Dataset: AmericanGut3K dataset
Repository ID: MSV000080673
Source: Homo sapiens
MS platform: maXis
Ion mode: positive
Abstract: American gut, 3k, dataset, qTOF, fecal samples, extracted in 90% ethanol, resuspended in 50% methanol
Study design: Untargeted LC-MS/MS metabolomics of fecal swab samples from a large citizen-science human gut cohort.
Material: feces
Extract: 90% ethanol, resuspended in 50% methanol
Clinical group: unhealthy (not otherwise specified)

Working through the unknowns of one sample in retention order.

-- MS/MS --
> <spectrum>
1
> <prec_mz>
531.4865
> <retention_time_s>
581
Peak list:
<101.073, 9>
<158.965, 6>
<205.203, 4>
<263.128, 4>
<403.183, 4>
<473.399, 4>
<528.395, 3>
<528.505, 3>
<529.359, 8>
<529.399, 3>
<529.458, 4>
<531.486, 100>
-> Best ion formula, uncertain: C32H64N2NaO2+. Another ion of the same compound would help confirm this.

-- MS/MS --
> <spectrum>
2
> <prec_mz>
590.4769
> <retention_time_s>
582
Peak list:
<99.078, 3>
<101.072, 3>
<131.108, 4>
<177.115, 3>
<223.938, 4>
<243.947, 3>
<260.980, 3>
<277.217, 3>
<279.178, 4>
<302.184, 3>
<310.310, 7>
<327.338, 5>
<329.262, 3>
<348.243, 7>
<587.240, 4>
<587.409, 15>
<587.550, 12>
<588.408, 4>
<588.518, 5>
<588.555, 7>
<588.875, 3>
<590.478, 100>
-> Best ion formula, uncertain: C36H64NO5+. This scan alone may not settle the call.

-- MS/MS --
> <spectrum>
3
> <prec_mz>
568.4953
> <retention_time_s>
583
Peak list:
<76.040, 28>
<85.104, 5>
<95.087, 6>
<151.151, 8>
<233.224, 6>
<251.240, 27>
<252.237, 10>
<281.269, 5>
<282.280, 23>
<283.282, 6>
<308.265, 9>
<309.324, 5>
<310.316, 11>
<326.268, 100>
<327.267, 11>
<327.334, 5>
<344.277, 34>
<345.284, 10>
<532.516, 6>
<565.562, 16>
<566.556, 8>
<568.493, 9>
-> [M+H]+ of C34H65NO5; a weak lead is CC(C)CCCCCCCCCCCC(=O)OC(CCCCCCCCCCCC(C)C)CC(=O)NCC(=O)O or something close to it. Likely class: Carboxylic acids and derivatives. This scan alone may not settle the call. Confidence 0.51.
Peak assignments: 568.493 C34H66NO5+ (precursor) | 344.277 C19H38NO4+ | 326.268 C19H36NO3+ | 282.280 C18H36NO+ | 76.040 C2H6NO2+
Structure candidates for C34H65NO5 [M+H]+, most likely first: 0.39 CC(C)CCCCCCCCCCCC(=O)OC(CCCCCCCCCCCC(C)C)CC(=O)NCC(=O)O | 0.61 not listed

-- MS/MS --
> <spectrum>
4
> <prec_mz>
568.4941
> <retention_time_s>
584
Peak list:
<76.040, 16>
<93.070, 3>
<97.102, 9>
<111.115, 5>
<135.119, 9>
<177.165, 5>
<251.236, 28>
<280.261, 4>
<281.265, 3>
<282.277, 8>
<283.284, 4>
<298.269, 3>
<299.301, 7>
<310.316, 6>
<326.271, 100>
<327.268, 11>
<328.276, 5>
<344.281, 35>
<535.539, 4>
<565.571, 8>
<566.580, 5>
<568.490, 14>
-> Best ion formula, uncertain: C34H66NO5+. This scan alone may not settle the call.

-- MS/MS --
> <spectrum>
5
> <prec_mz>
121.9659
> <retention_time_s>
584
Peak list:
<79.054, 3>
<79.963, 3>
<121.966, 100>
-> Likely inorganic or metal-containing ion. This scan alone may not settle the call. Confidence 0.51.

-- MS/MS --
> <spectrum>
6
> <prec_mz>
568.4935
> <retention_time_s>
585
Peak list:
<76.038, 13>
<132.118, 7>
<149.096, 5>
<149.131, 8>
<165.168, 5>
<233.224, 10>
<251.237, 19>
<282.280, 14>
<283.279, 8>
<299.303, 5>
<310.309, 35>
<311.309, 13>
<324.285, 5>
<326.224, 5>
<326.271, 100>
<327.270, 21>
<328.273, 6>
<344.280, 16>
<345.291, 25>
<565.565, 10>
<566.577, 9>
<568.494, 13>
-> Likely formula C34H65NO5 ([M+H]+, ion C34H66NO5+).

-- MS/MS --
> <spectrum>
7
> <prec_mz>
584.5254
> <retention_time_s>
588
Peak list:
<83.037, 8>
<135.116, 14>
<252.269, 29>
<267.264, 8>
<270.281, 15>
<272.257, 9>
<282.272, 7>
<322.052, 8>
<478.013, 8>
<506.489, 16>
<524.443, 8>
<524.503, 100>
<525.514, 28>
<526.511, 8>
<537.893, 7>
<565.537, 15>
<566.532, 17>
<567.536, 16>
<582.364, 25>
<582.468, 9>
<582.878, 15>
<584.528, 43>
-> Best ion formula, uncertain: C35H70NO5+. Confidence 0.60.
Peak assignments: 584.528 C35H70NO5+ (precursor) | 524.503 C33H66NO3+ loss of C2H4O2 | 506.489 C33H64NO2+ loss of C2H6O3 | 272.257 C16H34NO2+ | 252.269 C17H34N+ | 135.116 C10H15+

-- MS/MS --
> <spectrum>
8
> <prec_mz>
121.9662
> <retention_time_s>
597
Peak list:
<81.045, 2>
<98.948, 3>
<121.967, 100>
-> Likely inorganic or metal-containing ion. This scan alone may not settle the call. Confidence 0.63.

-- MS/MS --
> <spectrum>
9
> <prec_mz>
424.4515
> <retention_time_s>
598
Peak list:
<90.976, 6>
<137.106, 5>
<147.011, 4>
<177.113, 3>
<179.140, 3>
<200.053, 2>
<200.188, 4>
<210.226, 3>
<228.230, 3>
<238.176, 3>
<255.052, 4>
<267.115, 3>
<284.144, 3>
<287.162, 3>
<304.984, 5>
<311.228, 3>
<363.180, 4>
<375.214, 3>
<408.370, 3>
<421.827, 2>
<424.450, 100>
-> Best ion formula, uncertain: C28H58NO+. This scan alone may not settle the call.

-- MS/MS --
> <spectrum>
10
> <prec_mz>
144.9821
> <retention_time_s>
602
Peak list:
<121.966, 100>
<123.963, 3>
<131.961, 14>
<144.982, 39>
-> Likely inorganic or metal-containing ion. Confidence 0.80.

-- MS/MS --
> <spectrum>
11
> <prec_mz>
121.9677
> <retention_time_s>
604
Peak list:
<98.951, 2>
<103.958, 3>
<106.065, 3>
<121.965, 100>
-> Likely inorganic or metal-containing ion. Confidence 0.80.

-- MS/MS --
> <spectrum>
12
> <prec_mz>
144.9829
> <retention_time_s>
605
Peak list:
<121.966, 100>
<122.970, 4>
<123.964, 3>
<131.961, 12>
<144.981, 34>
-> Best ion formula, uncertain: C5H2N2NaS+. This scan alone may not settle the call. Some main peaks are unassigned, so the spectrum may be mixed.

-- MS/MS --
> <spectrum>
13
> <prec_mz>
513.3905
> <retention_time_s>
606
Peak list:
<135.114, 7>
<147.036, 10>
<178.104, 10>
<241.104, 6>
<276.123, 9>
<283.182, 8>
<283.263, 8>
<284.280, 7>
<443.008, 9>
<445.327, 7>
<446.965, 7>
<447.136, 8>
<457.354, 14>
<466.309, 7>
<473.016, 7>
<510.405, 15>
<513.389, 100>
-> Best ion formula, uncertain: C33H53O4+. This scan alone may not settle the call.

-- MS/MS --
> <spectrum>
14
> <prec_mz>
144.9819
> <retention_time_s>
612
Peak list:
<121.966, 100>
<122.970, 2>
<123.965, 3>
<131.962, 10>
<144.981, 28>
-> Likely inorganic or metal-containing ion. Confidence 0.80.

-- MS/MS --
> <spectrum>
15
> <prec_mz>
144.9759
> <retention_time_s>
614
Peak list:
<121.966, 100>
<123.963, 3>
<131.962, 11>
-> Likely inorganic or metal-containing ion. This scan alone may not settle the call. Confidence 0.69.

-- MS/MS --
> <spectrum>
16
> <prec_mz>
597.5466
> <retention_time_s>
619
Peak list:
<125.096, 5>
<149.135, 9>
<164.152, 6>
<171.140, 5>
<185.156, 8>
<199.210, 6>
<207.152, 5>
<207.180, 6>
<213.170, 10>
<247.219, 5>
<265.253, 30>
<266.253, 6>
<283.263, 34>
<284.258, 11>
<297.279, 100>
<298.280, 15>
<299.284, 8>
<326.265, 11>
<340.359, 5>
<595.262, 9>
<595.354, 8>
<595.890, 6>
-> Best ion formula, uncertain: C37H73O5+. Confidence 0.84.
Peak assignments: 297.279 C19H37O2+ | 283.263 C18H35O2+ | 265.253 C18H33O+ | 125.096 C8H13O+

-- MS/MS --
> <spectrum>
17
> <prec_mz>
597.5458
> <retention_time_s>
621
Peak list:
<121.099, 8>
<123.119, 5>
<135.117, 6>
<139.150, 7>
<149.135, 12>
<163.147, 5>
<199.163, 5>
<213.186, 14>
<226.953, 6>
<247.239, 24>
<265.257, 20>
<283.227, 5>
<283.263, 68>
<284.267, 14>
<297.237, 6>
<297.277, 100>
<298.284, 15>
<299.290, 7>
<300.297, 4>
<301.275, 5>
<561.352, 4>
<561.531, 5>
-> Best ion formula, uncertain: C37H73O5+. This scan alone may not settle the call. Confidence 0.82.
Peak assignments: 301.275 C18H37O3+ | 297.277 C19H37O2+ | 283.263 C18H35O2+ | 283.227 C17H31O3+ | 163.147 C12H19+ | 135.117 C10H15+

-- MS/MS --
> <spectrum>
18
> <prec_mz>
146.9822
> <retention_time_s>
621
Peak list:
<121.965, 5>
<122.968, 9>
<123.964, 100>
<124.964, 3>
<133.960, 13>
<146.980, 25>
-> Likely inorganic or metal-containing ion. Confidence 0.80.

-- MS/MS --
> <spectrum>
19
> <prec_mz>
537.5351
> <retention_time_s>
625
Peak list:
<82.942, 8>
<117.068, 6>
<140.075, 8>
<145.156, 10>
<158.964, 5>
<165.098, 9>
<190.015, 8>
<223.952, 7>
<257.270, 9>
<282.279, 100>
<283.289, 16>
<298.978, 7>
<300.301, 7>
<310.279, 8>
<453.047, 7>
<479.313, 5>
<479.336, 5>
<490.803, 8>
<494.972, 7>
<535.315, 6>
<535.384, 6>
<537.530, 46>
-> Best ion formula, uncertain: C34H69N2O2+. Confidence 0.75.
Peak assignments: 537.530 C34H69N2O2+ (precursor) | 282.279 C18H36NO+
Structure candidates for C34H68N2O2 [M+H]+, most likely first: 0.36 N-[2-(hexadecanoylamino)ethyl]hexadecanamide, CCCCCCCCCCCCCCCC(=O)NCCNC(=O)CCCCCCCCCCCCCCC | 0.04 2-hexyl-N-[2-(2-hexyldecanoylamino)ethyl]decanamide, CCCCCCCCC(CCCCCC)C(=O)NCCNC(=O)C(CCCCCC)CCCCCCCC | 0.03 CCCCCCCCCCC(=O)N(CCC(C)C)CCN(CCC(C)C)C(=O)CCCCCCCCCC | 0.57 not listed

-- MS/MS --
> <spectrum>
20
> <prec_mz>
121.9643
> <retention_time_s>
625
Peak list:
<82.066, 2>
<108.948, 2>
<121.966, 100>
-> Likely inorganic or metal-containing ion. This scan alone may not settle the call. Confidence 0.71.

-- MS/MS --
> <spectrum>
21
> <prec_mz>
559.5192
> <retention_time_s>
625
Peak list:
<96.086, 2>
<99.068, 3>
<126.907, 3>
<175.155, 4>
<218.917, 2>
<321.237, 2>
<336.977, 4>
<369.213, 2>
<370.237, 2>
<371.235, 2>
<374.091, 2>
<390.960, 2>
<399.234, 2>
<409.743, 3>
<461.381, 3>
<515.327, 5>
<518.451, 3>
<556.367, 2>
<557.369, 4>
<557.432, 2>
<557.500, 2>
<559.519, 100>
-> Best ion formula, uncertain: C34H68N2NaO2+. Another ion of the same compound would help confirm this.

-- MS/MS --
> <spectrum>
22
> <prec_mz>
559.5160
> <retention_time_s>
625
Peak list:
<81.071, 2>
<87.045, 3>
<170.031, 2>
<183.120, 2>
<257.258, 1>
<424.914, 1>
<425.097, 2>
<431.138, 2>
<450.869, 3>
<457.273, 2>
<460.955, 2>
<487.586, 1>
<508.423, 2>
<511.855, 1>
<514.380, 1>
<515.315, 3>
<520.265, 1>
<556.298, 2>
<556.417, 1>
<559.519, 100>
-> Best ion formula, uncertain: C34H68N2NaO2+. Another ion of the same compound would help confirm this.

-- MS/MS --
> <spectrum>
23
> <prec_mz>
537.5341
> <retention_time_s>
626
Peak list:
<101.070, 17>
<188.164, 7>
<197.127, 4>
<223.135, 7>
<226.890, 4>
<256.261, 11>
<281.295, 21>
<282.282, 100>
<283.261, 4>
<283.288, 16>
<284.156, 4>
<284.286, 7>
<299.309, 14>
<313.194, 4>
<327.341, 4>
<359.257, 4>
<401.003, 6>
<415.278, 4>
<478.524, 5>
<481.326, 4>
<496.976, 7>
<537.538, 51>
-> Best ion formula, uncertain: C34H69N2O2+.

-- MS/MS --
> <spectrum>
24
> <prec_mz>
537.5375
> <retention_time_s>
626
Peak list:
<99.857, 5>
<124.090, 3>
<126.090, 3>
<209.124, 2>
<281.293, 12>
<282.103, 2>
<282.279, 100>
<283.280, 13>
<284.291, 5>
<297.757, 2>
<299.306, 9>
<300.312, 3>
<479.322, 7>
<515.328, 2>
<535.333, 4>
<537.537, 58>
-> [M+H]+ of C34H68N2O2; a weak lead is N-[2-(hexadecanoylamino)ethyl]hexadecanamide, CCCCCCCCCCCCCCCC(=O)NCCNC(=O)CCCCCCCCCCCCCCC or something close to it. This scan alone may not settle the call. Confidence 0.53.
Peak assignments: 537.537 C34H69N2O2+ (precursor) | 299.306 C18H39N2O+ | 282.279 C18H36NO+ | 281.293 C18H37N2+
Structure candidates for C34H68N2O2 [M+H]+, most likely first: 0.53 N-[2-(hexadecanoylamino)ethyl]hexadecanamide, CCCCCCCCCCCCCCCC(=O)NCCNC(=O)CCCCCCCCCCCCCCC | 0.47 not listed
